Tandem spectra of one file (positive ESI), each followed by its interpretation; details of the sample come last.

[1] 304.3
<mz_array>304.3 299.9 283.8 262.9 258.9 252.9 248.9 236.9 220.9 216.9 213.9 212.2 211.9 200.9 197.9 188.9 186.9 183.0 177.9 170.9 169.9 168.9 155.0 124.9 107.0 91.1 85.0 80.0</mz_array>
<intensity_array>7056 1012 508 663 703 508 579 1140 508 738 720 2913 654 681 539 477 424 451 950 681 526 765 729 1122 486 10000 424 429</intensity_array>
Best ion formula, uncertain: C21H38N+. RT 470 s.

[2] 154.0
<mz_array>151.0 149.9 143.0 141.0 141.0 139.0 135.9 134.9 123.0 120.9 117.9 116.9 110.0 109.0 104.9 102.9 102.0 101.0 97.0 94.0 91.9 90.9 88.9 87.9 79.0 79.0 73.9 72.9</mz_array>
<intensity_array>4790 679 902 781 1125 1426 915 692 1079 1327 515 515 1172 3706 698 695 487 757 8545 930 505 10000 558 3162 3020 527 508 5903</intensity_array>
Reads as inorganic or metal-containing ion. RT 477 s.

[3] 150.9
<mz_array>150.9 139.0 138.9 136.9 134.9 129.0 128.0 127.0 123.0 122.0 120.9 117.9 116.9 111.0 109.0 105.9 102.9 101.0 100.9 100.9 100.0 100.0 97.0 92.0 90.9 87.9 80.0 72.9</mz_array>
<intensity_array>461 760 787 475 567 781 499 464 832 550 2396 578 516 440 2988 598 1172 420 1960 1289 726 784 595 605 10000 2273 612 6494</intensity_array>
Reads as inorganic or metal-containing ion. RT 487 s.

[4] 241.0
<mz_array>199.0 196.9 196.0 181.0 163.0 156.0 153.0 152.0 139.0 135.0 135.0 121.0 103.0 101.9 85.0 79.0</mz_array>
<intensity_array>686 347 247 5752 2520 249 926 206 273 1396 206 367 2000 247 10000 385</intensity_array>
Reads as inorganic or metal-containing ion. RT 491 s.

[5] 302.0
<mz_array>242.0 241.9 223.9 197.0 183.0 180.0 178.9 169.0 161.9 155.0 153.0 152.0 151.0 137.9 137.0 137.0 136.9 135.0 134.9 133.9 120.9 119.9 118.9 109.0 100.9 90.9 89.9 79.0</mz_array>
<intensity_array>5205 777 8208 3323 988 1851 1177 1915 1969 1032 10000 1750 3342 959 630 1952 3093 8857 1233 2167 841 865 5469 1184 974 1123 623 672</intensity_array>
Reads as inorganic or metal-containing ion. RT 494 s.

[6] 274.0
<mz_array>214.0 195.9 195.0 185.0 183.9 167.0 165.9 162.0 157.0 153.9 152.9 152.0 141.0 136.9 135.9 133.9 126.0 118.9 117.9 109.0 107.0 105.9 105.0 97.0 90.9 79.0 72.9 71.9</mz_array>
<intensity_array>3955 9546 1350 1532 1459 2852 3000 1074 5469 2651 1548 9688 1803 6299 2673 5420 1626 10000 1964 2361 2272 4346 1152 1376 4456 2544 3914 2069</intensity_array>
Reads as inorganic or metal-containing ion. RT 498 s.

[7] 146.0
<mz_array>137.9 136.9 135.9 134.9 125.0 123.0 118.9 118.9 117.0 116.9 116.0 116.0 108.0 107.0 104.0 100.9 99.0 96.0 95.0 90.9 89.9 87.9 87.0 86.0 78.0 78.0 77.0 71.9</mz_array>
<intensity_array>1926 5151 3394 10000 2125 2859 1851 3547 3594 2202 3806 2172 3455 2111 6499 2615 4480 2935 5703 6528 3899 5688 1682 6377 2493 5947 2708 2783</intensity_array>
Reads as inorganic or metal-containing ion. A better scan would help confirm this. RT 506 s.

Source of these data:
Mass spectrometer: Maxis II HD Bruker q-TOF
Preparation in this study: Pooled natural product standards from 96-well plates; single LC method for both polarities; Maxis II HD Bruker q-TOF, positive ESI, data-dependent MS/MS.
Study design: A library of pure natural product standards isolated from various species was analyzed by untargeted LC-MS/MS in positive ion mode to build spectral libraries. of 96-well plates were pooled by column, and blank runs are included.
Run type: standard
Title: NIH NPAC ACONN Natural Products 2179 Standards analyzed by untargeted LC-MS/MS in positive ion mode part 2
